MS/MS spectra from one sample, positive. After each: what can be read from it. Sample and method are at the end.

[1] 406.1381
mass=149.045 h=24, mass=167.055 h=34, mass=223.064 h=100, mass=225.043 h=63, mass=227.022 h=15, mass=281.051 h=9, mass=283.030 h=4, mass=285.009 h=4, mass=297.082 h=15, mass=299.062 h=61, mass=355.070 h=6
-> Likely siloxane background ion. tR 738 s.

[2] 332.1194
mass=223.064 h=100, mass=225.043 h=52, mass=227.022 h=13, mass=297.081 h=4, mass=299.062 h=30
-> Likely siloxane background ion. tR 740 s.

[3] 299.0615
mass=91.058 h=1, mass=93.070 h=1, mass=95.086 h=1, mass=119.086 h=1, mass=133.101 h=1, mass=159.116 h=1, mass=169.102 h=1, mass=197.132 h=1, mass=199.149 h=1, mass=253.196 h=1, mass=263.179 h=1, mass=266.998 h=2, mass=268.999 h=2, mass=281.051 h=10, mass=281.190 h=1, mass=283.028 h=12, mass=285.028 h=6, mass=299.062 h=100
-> Likely metal adduct ion. tR 740 s.

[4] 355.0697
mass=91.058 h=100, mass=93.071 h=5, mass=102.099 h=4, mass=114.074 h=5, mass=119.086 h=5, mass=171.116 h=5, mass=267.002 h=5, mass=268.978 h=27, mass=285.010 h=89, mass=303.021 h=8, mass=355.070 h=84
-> Likely siloxane background ion. tR 741 s.

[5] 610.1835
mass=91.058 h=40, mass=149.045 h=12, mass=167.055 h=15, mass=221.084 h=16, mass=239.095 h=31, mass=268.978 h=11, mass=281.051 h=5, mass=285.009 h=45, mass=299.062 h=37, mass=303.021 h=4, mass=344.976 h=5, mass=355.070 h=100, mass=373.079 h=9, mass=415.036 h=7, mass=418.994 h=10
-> Likely siloxane background ion. tR 741 s.

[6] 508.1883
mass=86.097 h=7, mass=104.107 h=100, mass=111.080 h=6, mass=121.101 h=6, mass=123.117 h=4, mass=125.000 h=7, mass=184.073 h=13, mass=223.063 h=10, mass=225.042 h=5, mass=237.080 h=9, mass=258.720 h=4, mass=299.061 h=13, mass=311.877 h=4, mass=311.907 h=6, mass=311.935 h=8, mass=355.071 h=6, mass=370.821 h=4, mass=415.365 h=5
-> Small ions: 111.080 C7H11O+, 104.107 C5H14NO+, 86.097 C5H12N+. No formula scored well. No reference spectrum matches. tR 744 s.

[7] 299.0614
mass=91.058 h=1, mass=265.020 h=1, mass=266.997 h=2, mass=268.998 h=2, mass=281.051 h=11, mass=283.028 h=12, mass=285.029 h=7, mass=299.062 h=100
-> Likely metal adduct ion. tR 746 s.

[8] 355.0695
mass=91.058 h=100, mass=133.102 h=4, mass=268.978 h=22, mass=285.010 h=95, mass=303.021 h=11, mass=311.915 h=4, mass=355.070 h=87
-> Likely siloxane background ion. tR 746 s.

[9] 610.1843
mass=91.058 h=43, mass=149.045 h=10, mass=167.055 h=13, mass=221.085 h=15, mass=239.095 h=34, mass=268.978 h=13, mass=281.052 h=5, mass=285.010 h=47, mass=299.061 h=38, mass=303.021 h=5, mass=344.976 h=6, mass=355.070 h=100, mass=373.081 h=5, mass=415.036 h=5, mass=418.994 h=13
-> Likely siloxane background ion. tR 747 s.

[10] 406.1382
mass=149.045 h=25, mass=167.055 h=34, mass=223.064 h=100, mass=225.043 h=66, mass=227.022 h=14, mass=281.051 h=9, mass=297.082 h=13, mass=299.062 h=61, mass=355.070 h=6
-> Likely siloxane background ion. tR 749 s.

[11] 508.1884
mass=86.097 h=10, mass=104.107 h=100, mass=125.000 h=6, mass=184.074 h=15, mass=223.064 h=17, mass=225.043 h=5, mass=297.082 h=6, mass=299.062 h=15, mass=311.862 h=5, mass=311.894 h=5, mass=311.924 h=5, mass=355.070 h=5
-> Likely siloxane background ion. This scan alone may not settle the call. tR 749 s.

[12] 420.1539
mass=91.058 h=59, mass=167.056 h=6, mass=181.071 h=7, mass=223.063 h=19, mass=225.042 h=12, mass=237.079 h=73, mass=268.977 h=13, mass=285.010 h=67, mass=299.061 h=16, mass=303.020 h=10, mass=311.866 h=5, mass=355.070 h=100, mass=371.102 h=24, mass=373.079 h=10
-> Likely siloxane background ion. tR 751 s.

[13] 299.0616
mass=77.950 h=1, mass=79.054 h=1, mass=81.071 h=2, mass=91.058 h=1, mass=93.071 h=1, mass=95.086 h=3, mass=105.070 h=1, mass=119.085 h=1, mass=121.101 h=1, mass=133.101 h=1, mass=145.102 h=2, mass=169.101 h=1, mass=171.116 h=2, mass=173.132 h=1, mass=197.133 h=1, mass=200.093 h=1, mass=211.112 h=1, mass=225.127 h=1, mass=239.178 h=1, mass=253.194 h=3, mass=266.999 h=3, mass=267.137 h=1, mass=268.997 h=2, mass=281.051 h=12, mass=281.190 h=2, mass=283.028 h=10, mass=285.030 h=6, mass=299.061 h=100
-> Likely metal adduct ion. This scan alone may not settle the call. tR 751 s.

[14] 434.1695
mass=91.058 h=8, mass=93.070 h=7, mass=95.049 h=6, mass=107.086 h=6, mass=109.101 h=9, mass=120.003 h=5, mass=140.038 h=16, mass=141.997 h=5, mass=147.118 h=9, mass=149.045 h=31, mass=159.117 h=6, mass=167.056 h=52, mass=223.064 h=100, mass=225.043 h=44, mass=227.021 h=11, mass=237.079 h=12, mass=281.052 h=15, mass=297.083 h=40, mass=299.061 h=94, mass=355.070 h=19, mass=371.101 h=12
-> Small ions: 159.117 C12H15+, 149.045 C5H9O5+, 95.049 C6H7O+, 93.070 C7H9+. No formula scored well. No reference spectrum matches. tR 752 s.

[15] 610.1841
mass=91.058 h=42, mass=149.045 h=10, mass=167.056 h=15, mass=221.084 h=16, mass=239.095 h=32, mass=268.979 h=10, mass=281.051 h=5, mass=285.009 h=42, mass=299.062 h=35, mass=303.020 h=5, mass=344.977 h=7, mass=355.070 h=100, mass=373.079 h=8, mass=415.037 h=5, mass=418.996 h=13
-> Likely siloxane background ion. tR 752 s.

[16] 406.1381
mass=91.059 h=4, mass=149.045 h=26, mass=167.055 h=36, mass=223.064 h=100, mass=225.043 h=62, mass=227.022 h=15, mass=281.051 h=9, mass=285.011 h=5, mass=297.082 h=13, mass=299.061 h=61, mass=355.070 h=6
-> Likely siloxane background ion. tR 754 s.

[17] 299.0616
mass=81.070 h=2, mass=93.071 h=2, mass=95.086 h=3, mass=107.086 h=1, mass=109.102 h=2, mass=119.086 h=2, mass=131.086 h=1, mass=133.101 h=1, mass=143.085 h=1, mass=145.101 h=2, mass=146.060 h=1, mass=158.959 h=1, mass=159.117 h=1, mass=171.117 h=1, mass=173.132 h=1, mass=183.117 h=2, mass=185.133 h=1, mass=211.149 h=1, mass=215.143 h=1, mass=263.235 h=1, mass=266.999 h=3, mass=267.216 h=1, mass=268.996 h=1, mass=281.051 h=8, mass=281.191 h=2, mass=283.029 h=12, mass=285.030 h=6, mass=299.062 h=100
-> Likely metal adduct ion. This scan alone may not settle the call. tR 757 s.

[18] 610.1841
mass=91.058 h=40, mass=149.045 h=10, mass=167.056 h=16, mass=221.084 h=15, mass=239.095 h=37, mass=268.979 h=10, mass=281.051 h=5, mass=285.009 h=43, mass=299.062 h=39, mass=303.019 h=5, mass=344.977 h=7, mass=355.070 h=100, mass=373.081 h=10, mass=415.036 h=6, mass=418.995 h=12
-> Likely siloxane background ion. tR 758 s.

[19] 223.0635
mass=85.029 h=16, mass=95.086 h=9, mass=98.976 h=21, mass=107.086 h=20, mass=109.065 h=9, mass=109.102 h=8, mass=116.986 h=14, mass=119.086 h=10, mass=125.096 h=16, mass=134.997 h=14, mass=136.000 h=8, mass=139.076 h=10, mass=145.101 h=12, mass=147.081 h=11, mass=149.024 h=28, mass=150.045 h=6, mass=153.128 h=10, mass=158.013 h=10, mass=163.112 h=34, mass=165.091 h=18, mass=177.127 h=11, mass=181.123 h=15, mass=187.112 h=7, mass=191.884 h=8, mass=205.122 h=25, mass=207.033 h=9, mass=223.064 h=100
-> Small ions: 125.096 C8H13O+, 119.086 C9H11+, 109.065 C7H9O+, 107.086 C8H11+, 95.086 C7H11+, 85.029 C4H5O2+. No formula scored well. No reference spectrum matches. tR 759 s.

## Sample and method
Source given for the study: environmental samples
Mass spectrometer: Q Exactive
Preparation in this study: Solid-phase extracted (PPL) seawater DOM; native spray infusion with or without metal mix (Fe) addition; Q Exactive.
Material: surface seawater DOM (PPL extract)
Setting: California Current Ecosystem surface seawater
Method: native electrospray, Q Exactive
Treatment: metal mix added
Title: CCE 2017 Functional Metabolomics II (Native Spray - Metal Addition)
Keywords: DOM, Native ESI, Functional Metabolomics
Accession: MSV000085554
